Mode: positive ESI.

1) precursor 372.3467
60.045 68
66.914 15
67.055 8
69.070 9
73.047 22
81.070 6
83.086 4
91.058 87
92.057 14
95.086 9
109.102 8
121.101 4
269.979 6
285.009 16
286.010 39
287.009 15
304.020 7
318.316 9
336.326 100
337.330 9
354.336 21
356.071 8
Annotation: Mass differences fit 2 H2O to 336.326. Small ions: 109.102 C8H13+, 95.086 C7H11+, 81.070 C6H9+, 69.070 C5H9+, 67.055 C5H7+, 60.045 C2H6NO+. Observed at 11.1 min.

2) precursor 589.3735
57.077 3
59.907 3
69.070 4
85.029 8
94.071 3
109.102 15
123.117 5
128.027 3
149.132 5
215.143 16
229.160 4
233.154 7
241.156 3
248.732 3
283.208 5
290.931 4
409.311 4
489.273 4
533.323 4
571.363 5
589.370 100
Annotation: Mass differences fit C6H12O6 to 409.311. Small ions: 149.132 C11H17+, 123.117 C9H15+, 109.102 C8H13+, 85.029 C4H5O2+, 69.070 C5H9+. Observed at 11.1 min.

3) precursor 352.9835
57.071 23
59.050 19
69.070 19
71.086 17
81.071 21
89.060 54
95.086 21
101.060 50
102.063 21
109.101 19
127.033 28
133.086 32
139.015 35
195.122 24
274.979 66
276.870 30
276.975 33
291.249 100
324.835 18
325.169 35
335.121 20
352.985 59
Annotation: Small ions: 109.101 C8H13+, 101.060 C5H9O2+, 95.086 C7H11+, 89.060 C4H9O2+, 81.071 C6H9+, 71.086 C5H11+, 69.070 C5H9+, 59.050 C3H7O+, 57.071 C4H9+. Possible markers: 89.060 (polyethylene glycol unit). Observed at 11.2 min.

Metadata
Species: Bathymodiolus azoricus
Acquired on: Q Exactive
Preparation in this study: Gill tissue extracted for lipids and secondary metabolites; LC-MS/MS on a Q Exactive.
Sample: material: gill tissue
Dataset: Bathymodiolus comp
Repository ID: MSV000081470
